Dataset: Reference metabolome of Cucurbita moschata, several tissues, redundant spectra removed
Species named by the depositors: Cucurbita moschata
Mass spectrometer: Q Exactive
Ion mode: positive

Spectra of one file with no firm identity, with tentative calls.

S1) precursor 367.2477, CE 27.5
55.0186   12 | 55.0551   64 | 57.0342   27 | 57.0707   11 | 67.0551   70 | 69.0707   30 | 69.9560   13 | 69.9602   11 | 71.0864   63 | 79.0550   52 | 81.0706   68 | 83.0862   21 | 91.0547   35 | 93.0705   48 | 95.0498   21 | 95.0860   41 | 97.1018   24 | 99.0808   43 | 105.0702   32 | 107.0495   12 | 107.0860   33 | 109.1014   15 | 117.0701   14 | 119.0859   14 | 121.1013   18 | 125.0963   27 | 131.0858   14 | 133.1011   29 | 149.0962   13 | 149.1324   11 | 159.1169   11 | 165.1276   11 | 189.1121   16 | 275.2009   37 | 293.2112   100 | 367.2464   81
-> Small ions: 165.1276 C11H17O+, 159.1169 C12H15+, 149.1324 C11H17+, 149.0962 C10H13O+, 133.1011 C10H13+, 131.0858 C10H11+, 125.0963 C8H13O+, 121.1013 C9H13+, 119.0859 C9H11+, 117.0701 C9H9+, 109.1014 C8H13+, 107.0860 C8H11+, 107.0495 C7H7O+, 105.0702 C8H9+, 99.0808 C6H11O+, 97.1018 C7H13+, 95.0860 C7H11+, 95.0498 C6H7O+, 93.0705 C7H9+, 91.0547 C7H7+, 83.0862 C6H11+, 81.0706 C6H9+. Possible markers: 91.0547 (benzyl or tropylium).

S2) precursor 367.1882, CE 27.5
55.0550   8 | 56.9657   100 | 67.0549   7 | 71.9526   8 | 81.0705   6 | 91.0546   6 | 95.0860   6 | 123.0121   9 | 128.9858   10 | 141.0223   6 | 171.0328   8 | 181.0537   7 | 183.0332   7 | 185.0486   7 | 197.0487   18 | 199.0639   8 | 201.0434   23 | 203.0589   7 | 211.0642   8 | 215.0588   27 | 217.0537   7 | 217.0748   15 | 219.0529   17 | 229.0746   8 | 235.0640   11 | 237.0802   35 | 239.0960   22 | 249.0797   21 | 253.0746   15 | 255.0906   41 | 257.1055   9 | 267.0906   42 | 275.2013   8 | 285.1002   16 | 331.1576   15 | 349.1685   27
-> Likely calcium adduct ion: CaC14H33NO7+. (p = 0.58)

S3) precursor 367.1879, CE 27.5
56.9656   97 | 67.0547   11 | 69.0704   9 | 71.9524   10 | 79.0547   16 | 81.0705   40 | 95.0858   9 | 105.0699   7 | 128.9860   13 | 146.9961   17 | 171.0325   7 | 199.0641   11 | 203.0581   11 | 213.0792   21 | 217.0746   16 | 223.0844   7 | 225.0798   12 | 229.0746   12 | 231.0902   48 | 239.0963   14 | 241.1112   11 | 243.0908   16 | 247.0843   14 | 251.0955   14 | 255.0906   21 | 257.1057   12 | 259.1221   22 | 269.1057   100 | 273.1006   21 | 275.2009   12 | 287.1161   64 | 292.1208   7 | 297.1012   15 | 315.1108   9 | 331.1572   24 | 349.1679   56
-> Reads as metal adduct ion. (p = 0.54)

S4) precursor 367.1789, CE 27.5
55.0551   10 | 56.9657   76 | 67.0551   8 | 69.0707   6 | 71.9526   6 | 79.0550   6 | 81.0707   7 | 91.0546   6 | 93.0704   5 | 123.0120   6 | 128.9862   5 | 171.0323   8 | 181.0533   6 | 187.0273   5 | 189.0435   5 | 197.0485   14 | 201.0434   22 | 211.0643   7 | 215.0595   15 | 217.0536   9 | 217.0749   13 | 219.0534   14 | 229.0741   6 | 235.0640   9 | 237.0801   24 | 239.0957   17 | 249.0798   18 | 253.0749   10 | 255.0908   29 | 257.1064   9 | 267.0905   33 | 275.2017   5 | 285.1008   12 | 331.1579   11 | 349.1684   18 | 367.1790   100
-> Neutral losses: H2O to 349.1684, 2 H2O to 331.1579. Small ions: 93.0704 C7H9+, 91.0546 C7H7+.

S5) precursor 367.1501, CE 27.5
70.0658   12 = C4H8N+ | 84.0813   5 = C5H10N+ | 85.0290   14 = C4H5O2+ | 107.0494   9 = C7H7O+ | 118.0653   19 = C8H8N+ | 130.0651   7 = C9H8N+ | 132.0808   7 = C9H10N+ | 143.0730   5 | 144.0807   14 = C10H10N+ | 146.0600   58 = C9H8NO+ | 156.0807   10 = C11H10N+ | 160.0758   4 = C10H10NO+ | 168.0803   4 = C12H10N+ loss of C5H13NO7 | 170.0606   7 = C11H8NO+ loss of C6H15NO6 | 178.0500   25 = C9H8NO3+ loss of C8H15NO4 | 184.0755   5 = C12H10NO+ loss of C5H13NO6 | 188.0705   100 = C11H10NO2+ loss of C6H13NO5 | 202.0865   5 = C12H12NO2+ loss of C5H11NO5 | 205.0972   34 = C11H13N2O2+ loss of C6H10O5 | 206.0448   35 = C10H8NO4+ loss of C7H15NO3 | 230.0809   27 = C13H12NO3+ loss of C4H11NO4 | 247.1076   9 = C13H15N2O3+ loss of C4H8O4 | 331.1291   5 = C17H19N2O5+ loss of 2 H2O | 332.1121   5 | 350.1231   12 | 367.1513   4 = C17H23N2O7+ precursor
-> [M+H]+ of C17H22N2O7; a weak lead is 1-beta-D-Glucopyranosyl-L-tryptophan, NC(Cc1cn(C2OC(CO)C(O)C(O)C2O)c2ccccc12)C(=O)O or something close to it. (p = 0.59).
Ranked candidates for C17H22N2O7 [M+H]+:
Tryptophan 2-C-mannoside, NC(Cc1c(C2OC(CO)C(O)C(O)C2O)[nH]c2ccccc12)C(=O)O: 29%
1-beta-D-Glucopyranosyl-L-tryptophan, NC(Cc1cn(C2OC(CO)C(O)C(O)C2O)c2ccccc12)C(=O)O: 9%
NC(Cc1c[nH]c2ccccc12)C(=O)OC1C(O)OC(CO)C(O)C1O: 4%
something else: 58%

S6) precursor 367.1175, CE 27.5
103.0546   6 = C8H7+ | 107.0495   100 = C7H7O+ | 131.0492   36 = C9H7O+ | 169.0648   11 = C12H9O+ loss of C9H10O5 | 202.0778   5 | 220.0885   6 | 235.1114   8 = C17H15O+ loss of C4H4O5 | 245.0959   5 = C18H13O+ loss of C3H6O5 | 248.0834   5 | 263.1067   26 = C18H15O2+ loss of C3H4O4
-> Best ion formula, uncertain: C21H19O6+. (p = 0.76)

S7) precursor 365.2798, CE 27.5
55.0551   24 = C4H7+ | 56.0501   6 = C3H6N+ | 57.0706   7 = C4H9+ | 60.0450   6 = C2H6NO+ | 67.0551   58 = C5H7+ | 68.0501   7 = C4H6N+ | 69.0706   34 = C5H9+ | 79.0549   28 = C6H7+ | 81.0706   57 = C6H9+ | 83.0863   11 = C6H11+ | 87.0559   26 = C3H7N2O+ | 88.0398   9 = C3H6NO2+ | 91.0548   16 = C7H7+ | 93.0705   30 = C7H9+ | 95.0860   49 = C7H11+ | 96.0810   6 = C6H10N+ | 97.1014   7 = C7H13+ | 105.0702   11 = C8H9+ | 107.0860   17 = C8H11+ | 109.0650   5 = C7H9O+ | 109.1016   15 = C8H13+ | 119.0859   10 = C9H11+ | 121.1015   16 = C9H13+ | 133.1010   8 = C10H13+ | 135.0802   6 = C9H11O+ | 135.1167   13 = C10H15+ | 137.1325   6 = C10H17+ | 149.1325   8 = C11H17+ | 250.2533   11 = C17H32N+ loss of C4H5NO3 | 260.2375   14 = C18H30N+ loss of C3H7NO3 | 273.1842   7 | 276.2690   8 = C19H34N+ loss of C2H3NO3 | 306.2442   9 = C19H32NO2+ loss of C2H5NO | 319.2752   15 = C20H35N2O+ loss of CH2O2 | 320.2562   10 | 365.2791   100 = C21H37N2O3+ precursor
-> Likely formula C21H36N2O3 ([M+H]+, ion C21H37N2O3+). (p = 0.84).
Ranked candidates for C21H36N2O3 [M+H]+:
CCC=CCC=CCC=CCCCCCCCNC(CC(N)=O)C(=O)O (in silico): 14%
something else: 86%

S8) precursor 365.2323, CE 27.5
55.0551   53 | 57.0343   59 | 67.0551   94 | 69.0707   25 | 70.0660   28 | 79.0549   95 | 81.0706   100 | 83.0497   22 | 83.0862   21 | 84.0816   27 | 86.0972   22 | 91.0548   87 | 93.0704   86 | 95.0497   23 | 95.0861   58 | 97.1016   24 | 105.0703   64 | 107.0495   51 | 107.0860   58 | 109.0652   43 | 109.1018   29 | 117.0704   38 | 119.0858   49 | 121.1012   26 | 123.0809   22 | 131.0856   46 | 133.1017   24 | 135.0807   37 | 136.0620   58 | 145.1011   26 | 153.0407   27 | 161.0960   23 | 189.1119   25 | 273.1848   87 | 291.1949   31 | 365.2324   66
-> Small ions: 161.0960 C11H13O+, 145.1011 C11H13+, 136.0620 C5H6N5+, 135.0807 C9H11O+, 133.1017 C10H13+, 131.0856 C10H11+, 123.0809 C8H11O+, 121.1012 C9H13+, 119.0858 C9H11+, 117.0704 C9H9+, 109.1018 C8H13+, 109.0652 C7H9O+, 107.0860 C8H11+, 107.0495 C7H7O+, 105.0703 C8H9+, 97.1016 C7H13+, 95.0861 C7H11+, 95.0497 C6H7O+, 93.0704 C7H9+, 91.0548 C7H7+, 83.0862 C6H11+, 83.0497 C5H7O+, 81.0706 C6H9+, 79.0549 C6H7+. Possible markers: 136.0620 (protonated adenine), 91.0548 (benzyl or tropylium).
